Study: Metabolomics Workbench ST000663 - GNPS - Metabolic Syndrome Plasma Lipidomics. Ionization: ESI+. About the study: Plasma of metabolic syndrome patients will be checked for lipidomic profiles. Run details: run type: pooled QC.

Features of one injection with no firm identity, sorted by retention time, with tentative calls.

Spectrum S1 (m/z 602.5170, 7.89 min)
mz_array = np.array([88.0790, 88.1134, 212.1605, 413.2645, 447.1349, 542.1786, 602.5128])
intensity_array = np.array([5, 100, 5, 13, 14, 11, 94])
Ion formula probably C35H70NO6+. What was isolated is the M+2 isotope of that ion.

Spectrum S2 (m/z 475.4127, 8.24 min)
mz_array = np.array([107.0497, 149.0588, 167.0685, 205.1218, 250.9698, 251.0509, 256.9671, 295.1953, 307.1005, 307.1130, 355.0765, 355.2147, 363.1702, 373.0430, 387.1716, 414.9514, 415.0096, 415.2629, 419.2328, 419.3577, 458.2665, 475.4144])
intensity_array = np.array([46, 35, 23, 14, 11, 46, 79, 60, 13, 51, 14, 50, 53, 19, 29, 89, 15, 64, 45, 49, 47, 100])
Ion formula probably C31H55O3+.

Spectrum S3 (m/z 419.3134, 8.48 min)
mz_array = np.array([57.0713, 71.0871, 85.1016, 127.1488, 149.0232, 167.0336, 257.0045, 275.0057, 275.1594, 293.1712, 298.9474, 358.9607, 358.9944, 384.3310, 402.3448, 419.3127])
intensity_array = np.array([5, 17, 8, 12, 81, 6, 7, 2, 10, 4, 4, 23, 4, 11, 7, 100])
Ion formula C26H43O4+; adduct and structure open. Class: Benzene and substituted derivatives. This scan alone may not settle the call. Estimated probability 0.95.
Fragment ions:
  419.3127 = precursor
  167.0336 = C8H7O4+
  149.0232 = C8H5O3+
  127.1488 = C9H19+
  85.1016 = C6H13+
Candidates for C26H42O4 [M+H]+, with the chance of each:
  Diisononyl phthalate, CC(C)CCCCCCOC(=O)c1ccccc1C(=O)OCCCCCCC(C)C, p=29%
  Dinonyl phthalate, CCCCCCCCCOC(=O)c1ccccc1C(=O)OCCCCCCCCC, p=5%
  Octyl decyl phthalate, CCCCCCCCCCOC(=O)c1ccccc1C(=O)OCCCCCCCC, p=3%
  none of these, p=63%

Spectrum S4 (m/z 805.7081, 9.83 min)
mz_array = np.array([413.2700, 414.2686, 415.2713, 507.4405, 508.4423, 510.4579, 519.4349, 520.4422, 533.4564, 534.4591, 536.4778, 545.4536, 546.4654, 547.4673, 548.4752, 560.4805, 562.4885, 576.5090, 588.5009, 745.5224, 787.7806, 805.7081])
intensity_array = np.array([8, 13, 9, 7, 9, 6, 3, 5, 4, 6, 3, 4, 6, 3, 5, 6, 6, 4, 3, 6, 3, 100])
Ion formula C50H94NO6+; adduct and structure open. What was isolated is the M+1 isotope of that ion.

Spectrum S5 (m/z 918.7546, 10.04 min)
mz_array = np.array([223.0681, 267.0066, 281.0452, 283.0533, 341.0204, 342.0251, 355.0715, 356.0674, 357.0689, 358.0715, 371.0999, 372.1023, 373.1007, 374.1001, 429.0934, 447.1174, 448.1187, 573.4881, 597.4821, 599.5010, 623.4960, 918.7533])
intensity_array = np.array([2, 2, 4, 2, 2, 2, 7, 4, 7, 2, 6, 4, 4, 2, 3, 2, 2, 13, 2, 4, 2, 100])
Ion formula probably C57H101NNaO6+. Another ion of the same compound would help confirm this.

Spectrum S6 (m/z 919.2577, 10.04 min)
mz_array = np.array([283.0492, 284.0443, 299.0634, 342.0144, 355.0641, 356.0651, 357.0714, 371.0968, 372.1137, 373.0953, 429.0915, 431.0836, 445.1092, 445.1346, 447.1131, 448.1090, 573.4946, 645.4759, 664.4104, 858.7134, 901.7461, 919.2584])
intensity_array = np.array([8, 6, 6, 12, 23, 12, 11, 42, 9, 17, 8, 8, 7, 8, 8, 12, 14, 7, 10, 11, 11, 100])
Ion formula probably C44H48NaO20+. Estimated probability 0.54.
Fragment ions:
  919.2584 = precursor
  445.1346 = C19H25O12+
  356.0651 = C20H13NaO5+•
  284.0443 = C17H9NaO3+•

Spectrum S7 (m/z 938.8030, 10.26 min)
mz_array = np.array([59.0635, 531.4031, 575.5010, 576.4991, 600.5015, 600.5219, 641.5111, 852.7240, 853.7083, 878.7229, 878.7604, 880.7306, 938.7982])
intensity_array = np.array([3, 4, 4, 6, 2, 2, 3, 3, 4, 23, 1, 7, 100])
Ion formula probably C60H106NO6+. What was isolated is the M+2 isotope of that ion. Estimated probability 0.57.

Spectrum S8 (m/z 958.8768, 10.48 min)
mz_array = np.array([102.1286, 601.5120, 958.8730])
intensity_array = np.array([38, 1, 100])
Ion formula probably C61H116NO6+. This scan alone may not settle the call. Estimated probability 0.83.
